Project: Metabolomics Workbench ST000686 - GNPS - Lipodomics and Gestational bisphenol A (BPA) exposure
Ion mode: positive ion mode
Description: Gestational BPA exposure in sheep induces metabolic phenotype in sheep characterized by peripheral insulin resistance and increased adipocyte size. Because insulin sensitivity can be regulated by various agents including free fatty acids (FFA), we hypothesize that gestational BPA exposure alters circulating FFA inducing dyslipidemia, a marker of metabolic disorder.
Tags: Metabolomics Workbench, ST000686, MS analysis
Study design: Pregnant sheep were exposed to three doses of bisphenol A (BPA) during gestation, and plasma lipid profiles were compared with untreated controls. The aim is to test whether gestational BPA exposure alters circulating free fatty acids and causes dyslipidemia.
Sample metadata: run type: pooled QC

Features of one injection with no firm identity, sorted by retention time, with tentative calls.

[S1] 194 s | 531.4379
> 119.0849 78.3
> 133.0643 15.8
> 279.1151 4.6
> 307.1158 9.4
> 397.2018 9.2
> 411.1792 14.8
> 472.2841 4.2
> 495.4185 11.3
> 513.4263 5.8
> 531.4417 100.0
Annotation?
Tentative formulas, best first: C29H59N2O6+ 0.68. Top candidate: [M+H]+ of C29H58N2O6. If C29H59N2O6+: main product ions: 513.4263 C29H57N2O5+, 133.0643 C9H9O+, 119.0849 C9H11+.

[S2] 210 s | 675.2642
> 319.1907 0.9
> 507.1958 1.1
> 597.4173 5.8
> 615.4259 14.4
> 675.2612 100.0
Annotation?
Tentative composition C32H44NaO14+.

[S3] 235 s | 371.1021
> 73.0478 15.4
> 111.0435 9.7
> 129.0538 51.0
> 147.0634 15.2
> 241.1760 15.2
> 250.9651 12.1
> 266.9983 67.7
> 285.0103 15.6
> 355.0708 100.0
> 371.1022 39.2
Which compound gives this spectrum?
Reads as siloxane background ion.

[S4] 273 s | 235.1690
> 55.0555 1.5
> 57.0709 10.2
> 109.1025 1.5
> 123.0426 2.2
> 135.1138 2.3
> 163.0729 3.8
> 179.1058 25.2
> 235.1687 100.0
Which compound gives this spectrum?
Tentatively 3,5-Ditert-butyl-4-hydroxybenzaldehyde, CC(C)(C)c1cc(C=O)cc(C(C)(C)C)c1O or a related isomer (C15H22O2, [M+H]+).
Assigned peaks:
235.1687: C15H23O2+ (precursor)
179.1058: C11H15O2+
123.0426: C7H7O2+
57.0709: C4H9+
Structure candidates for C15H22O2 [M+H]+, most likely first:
3,5-Ditert-butyl-4-hydroxybenzaldehyde, CC(C)(C)c1cc(C=O)cc(C(C)(C)C)c1O, p=43%
3,5-Di-tert-butylsalicylaldehyde, CC(C)(C)c1cc(C=O)c(O)c(C(C)(C)C)c1, p=6%
other, p=51%

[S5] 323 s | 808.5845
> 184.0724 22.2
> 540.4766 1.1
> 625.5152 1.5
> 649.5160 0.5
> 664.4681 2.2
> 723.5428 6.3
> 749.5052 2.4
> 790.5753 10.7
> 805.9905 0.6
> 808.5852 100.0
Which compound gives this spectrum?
Tentatively the lipid PC 38:5 (C46H82NO8P, [M+H]+). A better scan would help confirm this.
Assigned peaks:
808.5852: C46H83NO8P+ (precursor)
790.5753: C46H81NO7P+
749.5052: C43H74O8P+
664.4681: C38H67NO6P+
540.4766: C36H62NO2+
184.0724: C5H15NO4P+

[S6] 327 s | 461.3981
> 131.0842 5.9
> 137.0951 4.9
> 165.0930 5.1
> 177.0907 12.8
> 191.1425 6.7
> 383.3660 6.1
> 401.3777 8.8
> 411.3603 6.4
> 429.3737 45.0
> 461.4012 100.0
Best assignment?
Ion C30H53O3+, likely [M+H]+ of C30H52O3; structure open.
Assigned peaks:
461.4012: C30H53O3+ (precursor)
429.3737: C29H49O2+
411.3603: C29H47O+
401.3777: C28H49O+
383.3660: C28H47+
191.1425: C13H19O+
177.0907: C11H13O2+
137.0951: C9H13O+
131.0842: C10H11+
Structure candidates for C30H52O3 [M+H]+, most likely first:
COC12OC(C)(CCCC(C)CCCC(C)CCCC(C)C)CCC1=C(C)C(=O)C(C)=C2C, p=23%
COCc1c(C)c(C)c(O)c2c1OC(C)(CCCC(C)CCCC(C)CCCC(C)C)CC2, p=11%
COCc1c(C)c2c(c(C)c1O)CCC(C)(CCCC(C)CCCC(C)CCCC(C)C)O2, p=6%
COC1Cc2c(C)c(O)c(C)c(C)c2OC1(C)CCCC(C)CCCC(C)CCCC(C)C, p=6%
COC(C)(CCCC(C)CCCC(C)CCCC(C)C)CCC1=C(C)C(=O)C(C)=C(C)C1=O, p=6%
other, p=48%

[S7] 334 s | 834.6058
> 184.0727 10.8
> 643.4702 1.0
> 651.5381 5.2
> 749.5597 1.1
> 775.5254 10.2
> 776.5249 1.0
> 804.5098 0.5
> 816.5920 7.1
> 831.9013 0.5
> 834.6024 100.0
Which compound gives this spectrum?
Mass differences fit H2O to 816.5920, C3H9N to 775.5254.

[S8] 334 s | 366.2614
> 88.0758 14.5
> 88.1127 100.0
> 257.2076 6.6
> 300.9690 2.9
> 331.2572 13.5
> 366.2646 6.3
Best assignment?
Tentative composition C21H36NO4+.
Assigned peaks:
366.2646: C21H36NO4+ (precursor)
88.1127: C5H14N+
88.0758: C4H10NO+

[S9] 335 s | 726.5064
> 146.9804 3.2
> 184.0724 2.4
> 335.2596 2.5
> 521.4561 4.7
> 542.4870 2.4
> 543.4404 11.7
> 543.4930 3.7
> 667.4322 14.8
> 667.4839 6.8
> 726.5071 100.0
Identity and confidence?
Likely the lipid PC 30:1 (C38H74NO8P, [M+Na]+).
Assigned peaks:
726.5071: C38H74NNaO8P+ (precursor)
667.4322: C35H65NaO8P+
146.9804: C2H5NaO4P+

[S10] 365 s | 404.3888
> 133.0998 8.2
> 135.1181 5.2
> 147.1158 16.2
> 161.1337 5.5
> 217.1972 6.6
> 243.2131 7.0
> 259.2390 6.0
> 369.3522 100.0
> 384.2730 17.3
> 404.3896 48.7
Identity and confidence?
Tentative formulas, best first: C27H50NO+ 0.49.

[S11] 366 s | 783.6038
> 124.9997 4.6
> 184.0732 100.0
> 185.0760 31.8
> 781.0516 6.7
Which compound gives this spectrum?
Tentative composition C44H84N2O7P+. This ion alone may not settle the call.
Assigned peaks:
184.0732: C5H15NO4P+
124.9997: C2H6O4P+

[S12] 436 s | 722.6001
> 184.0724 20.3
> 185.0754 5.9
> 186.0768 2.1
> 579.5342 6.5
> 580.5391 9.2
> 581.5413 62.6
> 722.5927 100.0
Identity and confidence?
Tentative composition C40H83NO7P+. The selected precursor is its M+2 isotope peak.

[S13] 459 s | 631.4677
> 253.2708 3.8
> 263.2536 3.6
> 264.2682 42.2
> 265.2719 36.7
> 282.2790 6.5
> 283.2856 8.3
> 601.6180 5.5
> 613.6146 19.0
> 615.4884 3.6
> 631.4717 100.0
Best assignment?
Tentative composition C37H68KO5+. This ion alone may not settle the call.

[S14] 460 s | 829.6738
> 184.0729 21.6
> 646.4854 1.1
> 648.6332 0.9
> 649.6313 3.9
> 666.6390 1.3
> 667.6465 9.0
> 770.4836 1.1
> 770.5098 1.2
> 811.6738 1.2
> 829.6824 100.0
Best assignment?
Tentatively the lipid SM 42:2;O3 (C47H93N2O7P, [M+H]+).
Assigned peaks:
829.6824: C47H94N2O7P+ (precursor)
666.6390: C42H84NO4+
649.6313: C46H81O+
184.0729: C5H15NO4P+

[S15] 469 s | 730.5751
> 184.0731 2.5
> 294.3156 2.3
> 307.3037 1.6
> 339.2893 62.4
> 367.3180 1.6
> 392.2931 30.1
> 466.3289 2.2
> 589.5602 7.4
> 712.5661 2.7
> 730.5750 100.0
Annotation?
Tentatively the lipid PE O-36:2 (C41H80NO7P, [M+H]+).
Assigned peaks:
730.5750: C41H81NO7P+ (precursor)
712.5661: C41H79NO6P+
339.2893: C21H39O3+
184.0731: C5H15NO4P+

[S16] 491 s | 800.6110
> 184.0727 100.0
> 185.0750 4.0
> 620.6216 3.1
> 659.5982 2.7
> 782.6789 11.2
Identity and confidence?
Ion C45H87NO8P+, likely [M+H]+ of C45H86NO8P; structure open. Class: Glycerophospholipids.
Assigned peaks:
184.0727: C5H15NO4P+

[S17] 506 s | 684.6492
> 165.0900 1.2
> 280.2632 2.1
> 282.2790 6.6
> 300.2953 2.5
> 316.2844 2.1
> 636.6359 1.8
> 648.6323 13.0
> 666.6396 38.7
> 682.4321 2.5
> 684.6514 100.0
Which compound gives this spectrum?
Tentatively the lipid Cer 42:0;O4 (C42H85NO5, [M+H]+).
Assigned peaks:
684.6514: C42H86NO5+ (precursor)
666.6396: C42H84NO4+
648.6323: C42H82NO3+
316.2844: C18H38NO3+
282.2790: C18H36NO+
280.2632: C18H34NO+

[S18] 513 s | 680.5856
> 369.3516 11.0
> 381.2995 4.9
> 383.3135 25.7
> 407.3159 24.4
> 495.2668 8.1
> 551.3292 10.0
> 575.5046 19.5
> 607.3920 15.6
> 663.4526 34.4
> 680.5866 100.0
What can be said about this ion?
Ion formula C41H78NO6+; adduct and structure open. Class: Glycerolipids.
Assigned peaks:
680.5866: C41H78NO6+ (precursor)
407.3159: C25H43O4+
383.3135: C23H43O4+
381.2995: C23H41O4+
369.3516: C27H45+

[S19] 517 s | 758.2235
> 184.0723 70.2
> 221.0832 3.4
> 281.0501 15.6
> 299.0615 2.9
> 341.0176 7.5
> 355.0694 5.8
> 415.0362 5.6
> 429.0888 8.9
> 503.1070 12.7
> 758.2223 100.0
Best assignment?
Reads as siloxane background ion.

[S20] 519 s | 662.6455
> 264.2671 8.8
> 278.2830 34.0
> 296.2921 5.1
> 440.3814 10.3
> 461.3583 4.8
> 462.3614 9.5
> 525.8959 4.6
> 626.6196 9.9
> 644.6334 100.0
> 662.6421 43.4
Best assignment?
Tentatively the lipid Cer 43:2;O2 (C43H83NO3, [M+H]+).
Assigned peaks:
662.6421: C43H84NO3+ (precursor)
644.6334: C43H82NO2+
626.6196: C43H80NO+
296.2921: C19H38NO+
278.2830: C19H36N+
264.2671: C18H34N+

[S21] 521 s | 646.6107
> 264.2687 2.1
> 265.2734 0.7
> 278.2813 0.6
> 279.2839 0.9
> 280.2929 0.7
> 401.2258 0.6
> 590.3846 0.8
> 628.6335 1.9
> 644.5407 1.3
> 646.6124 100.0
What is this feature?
Tentative composition C42H80NO3+. A better scan would help confirm this.

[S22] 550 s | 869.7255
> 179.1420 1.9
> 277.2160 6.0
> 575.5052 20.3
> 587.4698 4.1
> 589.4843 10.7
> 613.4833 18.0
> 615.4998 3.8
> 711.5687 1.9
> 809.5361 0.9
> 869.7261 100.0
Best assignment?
Tentative composition C55H97O7+.
Assigned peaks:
869.7261: C55H97O7+ (precursor)
615.4998: C39H67O5+
613.4833: C39H65O5+
589.4843: C37H65O5+
587.4698: C37H63O5+
575.5052: C37H67O4+
277.2160: C18H29O2+
179.1420: C12H19O+

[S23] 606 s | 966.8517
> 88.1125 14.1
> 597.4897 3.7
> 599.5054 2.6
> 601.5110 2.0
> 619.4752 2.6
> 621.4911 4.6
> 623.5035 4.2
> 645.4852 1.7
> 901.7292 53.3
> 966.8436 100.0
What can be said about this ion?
Tentative composition C62H112NO6+. A better scan would help confirm this.

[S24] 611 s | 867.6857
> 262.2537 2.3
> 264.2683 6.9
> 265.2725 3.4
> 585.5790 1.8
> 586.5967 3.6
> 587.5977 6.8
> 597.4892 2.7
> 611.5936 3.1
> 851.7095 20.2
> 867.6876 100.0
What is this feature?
Ion formula C53H96KO6+; adduct and structure open. This ion alone may not settle the call.

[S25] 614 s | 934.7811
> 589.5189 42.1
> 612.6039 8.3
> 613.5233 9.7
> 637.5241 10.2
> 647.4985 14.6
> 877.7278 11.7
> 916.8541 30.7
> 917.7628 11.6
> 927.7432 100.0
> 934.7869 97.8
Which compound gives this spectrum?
Ion formula C60H104NO6+; adduct and structure open.

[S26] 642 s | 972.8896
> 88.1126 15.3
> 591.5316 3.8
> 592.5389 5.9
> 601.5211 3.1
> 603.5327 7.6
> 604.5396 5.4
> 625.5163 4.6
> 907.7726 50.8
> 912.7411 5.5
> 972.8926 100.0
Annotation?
Ion formula C62H118NO6+; adduct and structure open. A better scan would help confirm this.

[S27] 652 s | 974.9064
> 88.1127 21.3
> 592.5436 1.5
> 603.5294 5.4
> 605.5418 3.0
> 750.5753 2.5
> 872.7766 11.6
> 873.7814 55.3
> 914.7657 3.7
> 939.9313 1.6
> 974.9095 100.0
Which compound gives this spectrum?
Tentative composition C62H120NO6+. A better scan would help confirm this.

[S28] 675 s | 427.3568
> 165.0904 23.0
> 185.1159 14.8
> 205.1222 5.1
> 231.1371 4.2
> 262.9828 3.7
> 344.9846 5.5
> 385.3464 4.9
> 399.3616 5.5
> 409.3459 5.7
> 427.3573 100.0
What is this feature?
Tentative composition C29H47O2+.
Assigned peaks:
427.3573: C29H47O2+ (precursor)
409.3459: C29H45O+
399.3616: C28H47O+
385.3464: C27H45O+
231.1371: C15H19O2+
205.1222: C13H17O2+
165.0904: C10H13O2+
Structure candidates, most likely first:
CC(C)=CCCC(C)=CCCC(C)CCCC1(C)CCc2c(C)c(O)c(C)c(C)c2O1 as [M+H]+, p=41%
C=CC(C(C)CCC=C(C)CCCC(C)C)C1(C)CCc2c(C)c(O)c(C)c(C)c2O1 as [M+H]+, p=8%
CC(=CC(=O)c1c(C)c(O)c(C)c(C)c1O)CCCC(C)CCCC(C)CCCC(C)C as [M+H-H2O]+, p=3%
other, p=48%

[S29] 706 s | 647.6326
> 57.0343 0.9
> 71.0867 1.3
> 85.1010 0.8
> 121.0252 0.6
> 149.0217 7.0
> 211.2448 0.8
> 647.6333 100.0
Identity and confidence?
Fragments with one fitting formula: 85.1010 C6H13+, 57.0343 C3H5O+.
